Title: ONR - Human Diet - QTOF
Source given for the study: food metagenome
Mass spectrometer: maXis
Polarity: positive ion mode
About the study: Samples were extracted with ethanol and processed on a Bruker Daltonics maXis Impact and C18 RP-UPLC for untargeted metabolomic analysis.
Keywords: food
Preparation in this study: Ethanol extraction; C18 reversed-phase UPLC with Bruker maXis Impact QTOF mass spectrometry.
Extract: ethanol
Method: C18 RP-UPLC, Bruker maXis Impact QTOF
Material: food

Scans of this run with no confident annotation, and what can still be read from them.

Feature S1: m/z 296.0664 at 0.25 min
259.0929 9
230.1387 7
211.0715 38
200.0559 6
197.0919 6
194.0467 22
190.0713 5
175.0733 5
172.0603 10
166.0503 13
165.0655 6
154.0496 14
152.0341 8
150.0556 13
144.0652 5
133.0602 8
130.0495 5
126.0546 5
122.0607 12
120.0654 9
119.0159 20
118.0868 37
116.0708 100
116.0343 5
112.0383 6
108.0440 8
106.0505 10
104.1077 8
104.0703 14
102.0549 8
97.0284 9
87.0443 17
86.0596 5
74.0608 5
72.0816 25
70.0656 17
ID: Fragments with one fitting formula: 144.0652 C6H10NO3+, 122.0607 C7H8NO+, 118.0868 C5H12NO2+, 116.0708 C5H10NO2+, 106.0505 C3H8NO3+, 104.1077 C5H14NO+, 104.0703 C4H10NO2+, 102.0549 C4H8NO2+, 97.0284 C5H5O2+, 87.0443 C4H7O2+, 70.0656 C4H8N+.

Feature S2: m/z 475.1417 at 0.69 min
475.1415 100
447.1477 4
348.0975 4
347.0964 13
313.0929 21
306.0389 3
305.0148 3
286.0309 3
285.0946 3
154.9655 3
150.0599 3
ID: C18H28NaO13+; most likely C18H28O13 as [M+Na]+. No structure assigned. (p = 0.90).
Annotated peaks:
285.0946 C11H18NaO7+
286.0309 C9H11NaO9+•
305.0148 C10H9O11+
313.0929 C14H17O8+
347.0964 C12H20NaO10+
447.1477 C17H28NaO12+ loss of CO
475.1415 precursor
Structure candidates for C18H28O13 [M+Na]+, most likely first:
CC1=C(OC2OC(CO)C(OC3OC(CO)C(O)C(O)C3O)C(O)C2O)C(=O)C(C)O1 (0.12)
none of these (0.88)

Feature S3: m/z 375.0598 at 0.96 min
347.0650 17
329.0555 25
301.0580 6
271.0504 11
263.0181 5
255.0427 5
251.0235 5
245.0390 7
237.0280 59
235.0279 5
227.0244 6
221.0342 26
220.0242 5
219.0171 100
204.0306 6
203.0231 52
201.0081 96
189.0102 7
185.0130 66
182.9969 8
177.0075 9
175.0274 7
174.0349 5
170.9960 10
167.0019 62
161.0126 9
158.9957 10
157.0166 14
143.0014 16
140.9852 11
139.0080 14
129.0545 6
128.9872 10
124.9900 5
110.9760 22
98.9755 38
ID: Mass differences fit CO to 347.0650, CH2O2 to 329.0555. Fragments with one fitting formula: 129.0545 C6H9O3+.

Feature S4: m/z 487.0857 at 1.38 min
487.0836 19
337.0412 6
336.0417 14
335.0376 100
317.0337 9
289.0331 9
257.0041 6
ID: Best ion formula, uncertain: C21H20NaO12+. (p = 0.83).
Annotated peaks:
289.0331 C12H10NaO7+
335.0376 C13H12NaO9+
487.0836 precursor

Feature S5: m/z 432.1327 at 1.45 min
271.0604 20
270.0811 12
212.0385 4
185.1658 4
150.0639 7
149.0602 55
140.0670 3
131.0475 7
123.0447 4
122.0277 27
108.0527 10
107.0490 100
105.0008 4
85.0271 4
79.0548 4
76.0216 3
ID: Mass differences fit C6H10O5 to 270.0811. Fragments with one fitting formula: 107.0490 C7H7O+.

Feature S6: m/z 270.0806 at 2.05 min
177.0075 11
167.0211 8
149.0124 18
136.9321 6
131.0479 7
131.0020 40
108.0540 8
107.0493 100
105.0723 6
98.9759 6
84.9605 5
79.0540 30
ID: Fragments with one fitting formula: 107.0493 C7H7O+, 79.0540 C6H7+.

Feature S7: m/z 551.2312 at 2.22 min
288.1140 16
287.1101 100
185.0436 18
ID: Best ion formula, uncertain: C22H40NaO14+. (p = 0.70).
Annotated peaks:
287.1101 C11H20NaO7+

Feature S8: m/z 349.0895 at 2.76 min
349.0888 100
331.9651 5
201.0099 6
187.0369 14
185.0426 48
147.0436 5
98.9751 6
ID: [M+Na]+ of C15H18O8; a weak lead is O=C(O)C=Cc1ccc(OC2OC(CO)C(O)C(O)C2O)cc1 or something close to it. (p = 0.56).
Annotated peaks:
147.0436 C9H7O2+
185.0426 C6H10NaO5+
187.0369 C9H8NaO3+
349.0888 precursor
Structure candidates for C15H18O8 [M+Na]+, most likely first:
O=C(O)C=Cc1ccc(OC2OC(CO)C(O)C(O)C2O)cc1 (0.26)
Coumaroyl Hexoside, O=C(C=Cc1ccc(O)cc1)OC1OC(CO)C(O)C(O)C1O (0.10)
O=C(O)C=Cc1ccccc1OC1OC(CO)C(O)C(O)C1O (0.06)
O=C(C=Cc1ccccc1O)OC1OC(CO)C(O)C(O)C1O (0.04)
none of these (0.54)

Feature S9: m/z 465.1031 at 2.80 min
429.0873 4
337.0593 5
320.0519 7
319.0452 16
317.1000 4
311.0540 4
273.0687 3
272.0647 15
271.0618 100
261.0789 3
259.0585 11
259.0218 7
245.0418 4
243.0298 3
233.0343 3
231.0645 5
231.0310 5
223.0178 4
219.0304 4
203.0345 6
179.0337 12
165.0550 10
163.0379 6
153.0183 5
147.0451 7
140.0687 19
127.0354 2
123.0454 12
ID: The ion is C21H21O12+.

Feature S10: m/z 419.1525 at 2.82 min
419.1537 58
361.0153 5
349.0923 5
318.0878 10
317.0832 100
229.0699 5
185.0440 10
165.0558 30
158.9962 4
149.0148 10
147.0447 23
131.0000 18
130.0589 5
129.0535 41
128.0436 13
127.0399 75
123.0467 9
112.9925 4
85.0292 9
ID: The ion is C16H28NaO11+. A better scan would help confirm this.

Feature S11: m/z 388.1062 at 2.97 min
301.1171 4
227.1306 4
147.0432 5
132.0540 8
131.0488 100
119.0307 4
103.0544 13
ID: Best ion formula, uncertain: C19H19ClN3O4+. (p = 0.61).
Annotated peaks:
103.0544 C8H7+
131.0488 C9H7O+

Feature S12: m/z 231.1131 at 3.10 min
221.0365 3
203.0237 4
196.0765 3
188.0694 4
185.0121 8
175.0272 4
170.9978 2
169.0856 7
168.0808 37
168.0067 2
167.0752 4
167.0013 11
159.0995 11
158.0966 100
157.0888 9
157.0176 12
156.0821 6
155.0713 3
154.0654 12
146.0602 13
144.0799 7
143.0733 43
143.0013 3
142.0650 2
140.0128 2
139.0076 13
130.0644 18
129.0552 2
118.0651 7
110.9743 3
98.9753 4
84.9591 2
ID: Likely Tetrahydroharman-3-carboxylic acid, CC1NC(C(=O)O)Cc2c1[nH]c1ccccc21 (C13H14N2O2, [M+H]+). A better scan would help confirm this. (p = 0.80).
Annotated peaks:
118.0651 C8H8N+
130.0644 C9H8N+ indolylmethyl (quinolinium)
143.0733 C10H9N+•
146.0602 C9H8NO+ loss of C4H7NO
154.0654 C11H8N+ loss of C2H7NO2
158.0966 C11H12N+ loss of C2H3NO2
168.0808 C12H10N+ loss of CH5NO2
Structure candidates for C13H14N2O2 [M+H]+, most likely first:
Tetrahydroharman-3-carboxylic acid, CC1NC(C(=O)O)Cc2c1[nH]c1ccccc21 (0.80)
none of these (0.20)

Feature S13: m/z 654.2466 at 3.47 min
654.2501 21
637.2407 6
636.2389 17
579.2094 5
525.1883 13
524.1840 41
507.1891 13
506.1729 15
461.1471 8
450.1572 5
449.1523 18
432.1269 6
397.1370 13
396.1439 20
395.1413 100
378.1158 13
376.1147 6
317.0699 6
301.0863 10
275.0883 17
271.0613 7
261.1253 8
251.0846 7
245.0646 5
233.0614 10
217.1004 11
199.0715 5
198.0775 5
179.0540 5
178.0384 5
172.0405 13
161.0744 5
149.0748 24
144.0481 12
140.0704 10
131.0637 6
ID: Tentative formulas, best first: C34H41FN3O5S2+ (score 0.50, explains 100%). Fragments with one fitting formula: 140.0704 C7H10NO2+.

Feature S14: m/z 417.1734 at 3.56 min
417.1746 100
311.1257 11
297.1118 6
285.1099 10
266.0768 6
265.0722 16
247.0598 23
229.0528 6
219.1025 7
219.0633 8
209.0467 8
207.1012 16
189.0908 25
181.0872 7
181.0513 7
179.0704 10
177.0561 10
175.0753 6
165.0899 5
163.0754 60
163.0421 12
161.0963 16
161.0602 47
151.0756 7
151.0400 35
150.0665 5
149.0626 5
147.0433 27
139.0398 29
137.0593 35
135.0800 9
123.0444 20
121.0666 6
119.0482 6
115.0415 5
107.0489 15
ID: Fragments with one fitting formula: 151.0756 C9H11O2+, 123.0444 C7H7O2+, 107.0489 C7H7O+.

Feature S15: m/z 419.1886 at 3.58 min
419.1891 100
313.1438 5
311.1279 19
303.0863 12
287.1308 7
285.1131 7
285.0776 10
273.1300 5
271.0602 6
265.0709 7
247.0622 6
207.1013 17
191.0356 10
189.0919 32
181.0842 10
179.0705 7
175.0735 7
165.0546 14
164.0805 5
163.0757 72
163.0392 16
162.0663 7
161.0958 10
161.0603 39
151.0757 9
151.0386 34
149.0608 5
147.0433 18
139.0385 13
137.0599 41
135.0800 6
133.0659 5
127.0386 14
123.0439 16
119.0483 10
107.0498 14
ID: Fragments with one fitting formula: 151.0757 C9H11O2+, 123.0439 C7H7O2+, 107.0498 C7H7O+.
